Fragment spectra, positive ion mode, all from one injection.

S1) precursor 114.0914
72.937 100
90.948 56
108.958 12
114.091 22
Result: Tentative composition C6H12NO+. Some main peaks are unassigned, so the spectrum may be mixed. RT 4.1 min.

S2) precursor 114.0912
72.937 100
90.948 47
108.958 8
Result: Tentative composition C6H12NO+. Some main peaks are unassigned, so the spectrum may be mixed. RT 12.2 min.

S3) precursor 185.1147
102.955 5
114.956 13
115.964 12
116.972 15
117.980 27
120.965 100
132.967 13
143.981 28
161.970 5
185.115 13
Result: Likely inorganic or metal-containing ion. RT 11.9 min.

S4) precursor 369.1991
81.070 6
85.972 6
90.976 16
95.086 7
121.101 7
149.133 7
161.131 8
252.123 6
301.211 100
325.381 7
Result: By mass alone: 149.133 C11H17+, 121.101 C9H13+, 95.086 C7H11+, 81.070 C6H9+. RT 8.3 min.

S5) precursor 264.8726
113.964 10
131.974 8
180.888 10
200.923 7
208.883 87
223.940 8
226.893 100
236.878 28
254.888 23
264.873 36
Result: Likely inorganic or metal-containing ion. RT 12.0 min.

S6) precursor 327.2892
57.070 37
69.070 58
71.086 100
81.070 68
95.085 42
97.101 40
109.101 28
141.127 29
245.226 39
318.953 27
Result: C20H39O3+; most likely C20H38O3 as [M+H]+. No structure assigned. RT 8.5 min.
Assigned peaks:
m/z 245.226 C18H29+
m/z 141.127 C9H17O+
m/z 109.101 C8H13+
m/z 97.101 C7H13+
m/z 95.085 C7H11+
m/z 81.070 C6H9+
m/z 71.086 C5H11+
m/z 69.070 C5H9+
m/z 57.070 C4H9+

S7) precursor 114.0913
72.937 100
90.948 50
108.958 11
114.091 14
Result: Tentative composition C6H12NO+. Some main peaks are unassigned, so the spectrum may be mixed. RT 3.1 min.

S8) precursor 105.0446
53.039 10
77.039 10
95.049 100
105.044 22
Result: By mass alone: 77.039 C6H5+. RT 5.8 min.

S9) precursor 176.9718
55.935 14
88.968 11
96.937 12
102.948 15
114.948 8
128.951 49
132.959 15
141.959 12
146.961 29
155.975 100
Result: Likely inorganic or metal-containing ion. RT 12.1 min.

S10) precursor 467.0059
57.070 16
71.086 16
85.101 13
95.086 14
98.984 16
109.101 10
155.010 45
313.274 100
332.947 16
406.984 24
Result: Precursor loses C2H4O2 to 406.984. By mass alone: 109.101 C8H13+, 95.086 C7H11+, 85.101 C6H13+, 71.086 C5H11+. RT 6.4 min.

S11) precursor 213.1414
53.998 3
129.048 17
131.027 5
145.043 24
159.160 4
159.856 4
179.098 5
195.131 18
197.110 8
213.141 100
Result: Precursor loses H2O to 195.131. RT 11.8 min.

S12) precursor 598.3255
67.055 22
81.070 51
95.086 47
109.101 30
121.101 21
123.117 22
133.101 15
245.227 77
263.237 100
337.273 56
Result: A weak lead: SQMG 18:2, C27H48O11S, [M+NH4]+. RT 6.0 min.
Assigned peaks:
m/z 337.273 C21H37O3+
m/z 263.237 C18H31O+
m/z 245.227 C18H29+
m/z 133.101 C10H13+
m/z 123.117 C9H15+
m/z 121.101 C9H13+
m/z 109.101 C8H13+
m/z 95.086 C7H11+
m/z 81.070 C6H9+
m/z 67.055 C5H7+

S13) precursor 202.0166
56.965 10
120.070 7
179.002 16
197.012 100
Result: Probably not a sample metabolite as such: calcium adduct ion, CaC9H8NO2+. RT 5.9 min.

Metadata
Instrument: Q Exactive
Preparation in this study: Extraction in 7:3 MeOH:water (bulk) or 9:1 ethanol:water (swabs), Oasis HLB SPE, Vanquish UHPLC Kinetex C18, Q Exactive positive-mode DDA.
Run type: pooled QC
Method: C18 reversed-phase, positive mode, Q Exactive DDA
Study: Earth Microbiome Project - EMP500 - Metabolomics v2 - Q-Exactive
